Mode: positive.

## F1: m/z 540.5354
Mz = 60.0448, rel_int = 100, label = C2H6NO+
Mz = 86.0953, rel_int = 6
Mz = 97.0540, rel_int = 6
Mz = 105.0898, rel_int = 6
Mz = 229.8059, rel_int = 6
Mz = 241.1140, rel_int = 6
Mz = 282.2781, rel_int = 46, label = C18H36NO+
Mz = 284.2936, rel_int = 39, label = C18H38NO+
Mz = 300.2890, rel_int = 57, label = C18H38NO2+
Mz = 540.5359, rel_int = 24, label = precursor
-> Ion formula probably C34H70NO3+. Retention 5.7 min.

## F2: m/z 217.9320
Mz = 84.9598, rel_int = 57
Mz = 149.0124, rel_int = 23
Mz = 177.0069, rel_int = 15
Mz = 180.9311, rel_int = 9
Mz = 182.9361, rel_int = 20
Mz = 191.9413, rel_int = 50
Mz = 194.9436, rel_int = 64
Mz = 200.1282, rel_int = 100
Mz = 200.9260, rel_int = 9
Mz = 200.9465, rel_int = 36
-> Likely inorganic or metal-containing ion. Retention 7.6 min.

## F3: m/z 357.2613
Mz = 57.0703, rel_int = 3, label = C4H9+
Mz = 81.0701, rel_int = 3, label = C6H9+
Mz = 89.0600, rel_int = 3
Mz = 133.0855, rel_int = 2
Mz = 135.1168, rel_int = 2, label = C10H15+
Mz = 149.1324, rel_int = 3, label = C11H17+
Mz = 307.1664, rel_int = 2
Mz = 320.8584, rel_int = 14
Mz = 338.8689, rel_int = 3
Mz = 357.2612, rel_int = 100, label = precursor
-> Ion C18H38NaO5+, likely [M+Na]+ of C18H38O5; structure open. This ion alone may not settle the call. Retention 2.6 min.

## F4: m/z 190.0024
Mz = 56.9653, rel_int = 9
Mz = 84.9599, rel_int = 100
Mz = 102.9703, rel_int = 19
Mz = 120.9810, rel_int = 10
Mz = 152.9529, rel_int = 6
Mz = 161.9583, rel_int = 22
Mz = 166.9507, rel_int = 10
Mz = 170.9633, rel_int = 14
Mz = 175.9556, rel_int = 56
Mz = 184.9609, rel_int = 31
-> Likely inorganic or metal-containing ion. Retention 8.0 min.

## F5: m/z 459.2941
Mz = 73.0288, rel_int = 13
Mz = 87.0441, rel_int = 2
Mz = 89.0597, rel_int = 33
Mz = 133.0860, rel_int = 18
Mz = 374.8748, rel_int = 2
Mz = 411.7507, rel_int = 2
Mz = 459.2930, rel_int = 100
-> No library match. Formula candidates: C24H43O8+, score 0.69. Assuming C24H43O8+: peaks explained: 133.0860 C6H13O3+, 89.0597 C4H9O2+, 87.0441 C4H7O2+, 73.0288 C3H5O2+. Retention 2.5 min.

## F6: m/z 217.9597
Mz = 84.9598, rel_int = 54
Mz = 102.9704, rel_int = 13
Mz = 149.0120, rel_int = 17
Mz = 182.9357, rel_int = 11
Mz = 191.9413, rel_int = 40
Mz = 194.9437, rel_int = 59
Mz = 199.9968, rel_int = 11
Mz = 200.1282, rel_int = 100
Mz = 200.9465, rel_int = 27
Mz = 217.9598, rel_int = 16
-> Likely inorganic or metal-containing ion. Retention 7.1 min.

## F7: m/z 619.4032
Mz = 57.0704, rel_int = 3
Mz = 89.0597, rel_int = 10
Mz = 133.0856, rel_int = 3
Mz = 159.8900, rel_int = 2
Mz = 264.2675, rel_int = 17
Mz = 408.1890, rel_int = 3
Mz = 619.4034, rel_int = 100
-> Ion formula C30H60NaO11+; adduct and structure open. This ion alone may not settle the call. Retention 2.6 min.

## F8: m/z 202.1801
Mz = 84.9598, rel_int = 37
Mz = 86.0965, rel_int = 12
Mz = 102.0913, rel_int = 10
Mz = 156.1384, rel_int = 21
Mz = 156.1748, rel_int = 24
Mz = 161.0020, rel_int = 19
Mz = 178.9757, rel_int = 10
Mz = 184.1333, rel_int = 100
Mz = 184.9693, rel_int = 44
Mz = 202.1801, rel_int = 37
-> Ion C11H24NO2+, likely [M+H]+ of C11H23NO2; structure open. Some main peaks are unassigned, so the spectrum may be mixed. Retention 7.2 min.

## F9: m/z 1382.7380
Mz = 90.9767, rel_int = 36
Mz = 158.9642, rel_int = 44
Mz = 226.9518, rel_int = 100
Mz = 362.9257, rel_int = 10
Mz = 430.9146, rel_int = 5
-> Probably not a sample metabolite as such: salt cluster ion, C20O20F30Na11+. Retention 6.0 min.

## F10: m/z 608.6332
Mz = 62.0900, rel_int = 4
Mz = 69.0701, rel_int = 5, label = C5H9+
Mz = 97.1021, rel_int = 5, label = C7H13+
Mz = 177.9044, rel_int = 5
Mz = 268.3000, rel_int = 100, label = C18H38N+
Mz = 286.3099, rel_int = 18, label = C18H40NO+
Mz = 340.3571, rel_int = 25, label = C22H46NO+
Mz = 472.9223, rel_int = 5
Mz = 586.5137, rel_int = 5
-> Ion C40H82NO2+, likely [M+H]+ of C40H81NO2; structure open. This scan alone may not settle the call. Retention 3.7 min.
Ranked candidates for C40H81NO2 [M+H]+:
- N-[(2S,3R)-3-hydroxyoctadecan-2-yl]docosanamide, CCCCCCCCCCCCCCCCCCCCCC(=O)NC(C)C(O)CCCCCCCCCCCCCCC, p=30%
- none of these, p=70%

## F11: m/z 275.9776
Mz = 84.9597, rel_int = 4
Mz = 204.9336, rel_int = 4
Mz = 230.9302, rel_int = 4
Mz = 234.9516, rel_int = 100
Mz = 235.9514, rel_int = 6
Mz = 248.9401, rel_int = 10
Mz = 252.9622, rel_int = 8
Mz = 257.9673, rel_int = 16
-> Likely inorganic or metal-containing ion. Retention 6.9 min.

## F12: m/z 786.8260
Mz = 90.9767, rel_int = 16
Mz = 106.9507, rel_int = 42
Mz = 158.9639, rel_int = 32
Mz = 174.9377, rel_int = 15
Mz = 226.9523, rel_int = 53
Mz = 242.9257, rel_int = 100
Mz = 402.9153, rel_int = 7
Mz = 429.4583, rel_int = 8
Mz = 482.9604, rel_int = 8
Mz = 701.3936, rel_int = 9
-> Probably not a sample metabolite as such: salt cluster ion, C11H7O18F6Na9K+. Retention 6.0 min.

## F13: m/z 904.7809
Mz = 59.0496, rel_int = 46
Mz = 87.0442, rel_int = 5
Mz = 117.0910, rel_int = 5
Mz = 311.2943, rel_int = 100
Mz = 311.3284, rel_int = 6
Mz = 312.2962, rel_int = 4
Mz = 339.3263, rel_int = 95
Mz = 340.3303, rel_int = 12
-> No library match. No confident formula. Fragments with one fitting formula: 87.0442 C4H7O2+, 59.0496 C3H7O+. Retention 2.7 min.

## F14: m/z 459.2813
Mz = 89.0597, rel_int = 100, label = C4H9O2+ (*CCOCCO)
Mz = 122.8578, rel_int = 5
Mz = 133.0860, rel_int = 72, label = C6H13O3+ (*CCOCCOCCO)
Mz = 177.1120, rel_int = 12, label = C8H17O4+ (*CCOCCOCCOCCO)
Mz = 436.8231, rel_int = 7
-> Likely decaethylene glycol, OCCOCCOCCOCCOCCOCCOCCOCCOCCOCCO (C20H42O11, [M+H]+). Retention 9.3 min.
Ranked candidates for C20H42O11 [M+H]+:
- decaethylene glycol, OCCOCCOCCOCCOCCOCCOCCOCCOCCOCCO, p=86%
- none of these, p=14%

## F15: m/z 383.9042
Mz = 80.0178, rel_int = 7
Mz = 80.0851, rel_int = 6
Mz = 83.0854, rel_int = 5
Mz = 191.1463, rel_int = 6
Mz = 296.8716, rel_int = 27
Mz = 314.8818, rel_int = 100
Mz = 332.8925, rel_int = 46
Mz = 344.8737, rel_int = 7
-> Likely inorganic or metal-containing ion. Retention 9.3 min.

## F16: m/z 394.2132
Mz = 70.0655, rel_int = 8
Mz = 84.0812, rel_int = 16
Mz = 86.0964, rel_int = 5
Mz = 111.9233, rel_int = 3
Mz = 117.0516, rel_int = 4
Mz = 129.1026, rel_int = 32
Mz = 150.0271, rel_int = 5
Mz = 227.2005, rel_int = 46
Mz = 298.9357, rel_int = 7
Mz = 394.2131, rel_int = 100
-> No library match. No confident formula. Fragments with one fitting formula: 129.1026 C6H13N2O+, 86.0964 C5H12N+, 84.0812 C5H10N+, 70.0655 C4H8N+. Often a marker: 84.0812 (lysine or pipecolate immonium), 70.0655 (proline immonium); isomers are possible. Retention 2.2 min.

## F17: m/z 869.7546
Mz = 57.0339, rel_int = 21, label = C3H5O+
Mz = 59.0496, rel_int = 100, label = C3H7O+
Mz = 81.0314, rel_int = 5, label = C3H6NaO+
Mz = 87.0442, rel_int = 14, label = C4H7O2+
Mz = 115.0755, rel_int = 12, label = C6H11O2+
Mz = 117.0910, rel_int = 18, label = C6H13O2+
Mz = 133.0860, rel_int = 4
Mz = 175.1326, rel_int = 11, label = C9H19O3+
Mz = 587.4985, rel_int = 11, label = C36H68NaO4+
Mz = 869.7537, rel_int = 5, label = precursor
-> Ion formula probably C54H102NaO6+. Retention 5.1 min.

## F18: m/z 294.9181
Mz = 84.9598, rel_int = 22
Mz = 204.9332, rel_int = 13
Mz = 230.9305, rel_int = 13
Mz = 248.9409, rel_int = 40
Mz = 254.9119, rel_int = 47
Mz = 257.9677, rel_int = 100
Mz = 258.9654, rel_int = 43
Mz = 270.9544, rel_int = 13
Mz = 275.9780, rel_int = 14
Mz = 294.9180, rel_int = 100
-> Likely inorganic or metal-containing ion. Retention 8.0 min.

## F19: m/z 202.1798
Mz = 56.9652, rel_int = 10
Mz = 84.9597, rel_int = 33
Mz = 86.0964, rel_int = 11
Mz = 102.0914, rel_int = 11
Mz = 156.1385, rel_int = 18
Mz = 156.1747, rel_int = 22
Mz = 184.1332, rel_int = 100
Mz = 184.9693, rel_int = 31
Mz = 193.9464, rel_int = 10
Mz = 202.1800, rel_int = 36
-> Ion C11H24NO2+, likely [M+H]+ of C11H23NO2; structure open. Some main peaks are unassigned, so the spectrum may be mixed. Retention 9.2 min.

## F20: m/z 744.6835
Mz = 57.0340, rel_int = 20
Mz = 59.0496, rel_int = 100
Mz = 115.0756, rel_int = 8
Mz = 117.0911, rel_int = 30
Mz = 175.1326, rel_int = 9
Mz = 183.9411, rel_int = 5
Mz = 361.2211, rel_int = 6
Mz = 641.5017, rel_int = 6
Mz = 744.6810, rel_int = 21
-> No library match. Formula candidates: C48H90NO4+, score 0.55. Assuming C48H90NO4+: fragment formulas: 175.1326 C9H19O3+, 117.0911 C6H13O2+, 115.0756 C6H11O2+, 59.0496 C3H7O+, 57.0340 C3H5O+. Retention 3.3 min.

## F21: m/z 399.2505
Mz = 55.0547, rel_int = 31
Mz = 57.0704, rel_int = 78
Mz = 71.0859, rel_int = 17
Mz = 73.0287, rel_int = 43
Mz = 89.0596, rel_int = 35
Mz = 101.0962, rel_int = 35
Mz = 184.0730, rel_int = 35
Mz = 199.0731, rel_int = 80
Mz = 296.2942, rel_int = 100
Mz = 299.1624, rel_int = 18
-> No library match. No confident formula. Fragments with one fitting formula: 101.0962 C6H13O+, 89.0596 C4H9O2+, 73.0287 C3H5O2+, 71.0859 C5H11+, 57.0704 C4H9+, 55.0547 C4H7+. Often a marker: 89.0596 (polyethylene glycol unit); isomers are possible. Retention 2.6 min.

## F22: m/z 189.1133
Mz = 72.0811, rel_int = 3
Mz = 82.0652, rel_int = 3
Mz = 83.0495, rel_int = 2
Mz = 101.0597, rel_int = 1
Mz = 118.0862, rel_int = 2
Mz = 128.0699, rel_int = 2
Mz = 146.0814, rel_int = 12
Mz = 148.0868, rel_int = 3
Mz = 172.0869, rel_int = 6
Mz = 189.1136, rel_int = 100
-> Ion formula C10H13N4+; adduct and structure open. This scan alone may not settle the call. Retention 5.9 min.

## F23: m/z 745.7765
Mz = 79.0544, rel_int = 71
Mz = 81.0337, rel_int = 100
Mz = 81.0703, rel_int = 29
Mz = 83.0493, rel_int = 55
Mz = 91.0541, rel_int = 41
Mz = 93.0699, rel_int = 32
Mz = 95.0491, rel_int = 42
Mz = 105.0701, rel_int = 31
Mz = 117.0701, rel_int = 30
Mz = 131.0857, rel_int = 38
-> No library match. Formula candidates: C51H101O2+, score 0.75. If right, neutral C51H100O2, [M+H]+. Assuming C51H101O2+: assigned ions: 105.0701 C8H9+, 95.0491 C6H7O+, 93.0699 C7H9+, 91.0541 C7H7+, 83.0493 C5H7O+, 81.0703 C6H9+, 81.0337 C5H5O+, 79.0544 C6H7+. Retention 2.1 min.

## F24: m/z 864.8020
Mz = 57.0704, rel_int = 23, label = C4H9+
Mz = 59.0495, rel_int = 36, label = C3H7O+
Mz = 81.0701, rel_int = 26, label = C6H9+
Mz = 83.0855, rel_int = 24, label = C6H11+
Mz = 95.0854, rel_int = 32, label = C7H11+
Mz = 97.1012, rel_int = 23, label = C7H13+
Mz = 121.1010, rel_int = 23, label = C9H13+
Mz = 247.2414, rel_int = 32, label = C18H31+
Mz = 265.2522, rel_int = 100, label = C18H33O+
Mz = 283.2626, rel_int = 44, label = C18H35O2+
-> Ion formula probably C54H106NO6+. Retention 5.5 min.

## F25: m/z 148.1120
Mz = 64.9276, rel_int = 11
Mz = 105.0335, rel_int = 15
Mz = 105.0699, rel_int = 100, label = C8H9+
Mz = 106.0729, rel_int = 7
Mz = 123.9645, rel_int = 39
Mz = 124.9681, rel_int = 21
Mz = 148.1120, rel_int = 19, label = precursor
-> Ion formula C10H14N+; adduct and structure open. This scan alone may not settle the call. Retention 6.0 min.

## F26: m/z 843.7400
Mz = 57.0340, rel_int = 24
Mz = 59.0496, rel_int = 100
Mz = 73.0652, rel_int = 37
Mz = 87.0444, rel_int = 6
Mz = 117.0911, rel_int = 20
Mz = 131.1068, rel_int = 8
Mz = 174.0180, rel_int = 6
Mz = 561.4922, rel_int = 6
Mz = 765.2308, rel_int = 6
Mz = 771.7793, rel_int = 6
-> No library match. No confident formula. Fragments with one fitting formula: 131.1068 C7H15O2+, 117.0911 C6H13O2+, 87.0444 C4H7O2+, 73.0652 C4H9O+, 59.0496 C3H7O+, 57.0340 C3H5O+. Retention 5.6 min.

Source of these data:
Instrument: Q Exactive
Study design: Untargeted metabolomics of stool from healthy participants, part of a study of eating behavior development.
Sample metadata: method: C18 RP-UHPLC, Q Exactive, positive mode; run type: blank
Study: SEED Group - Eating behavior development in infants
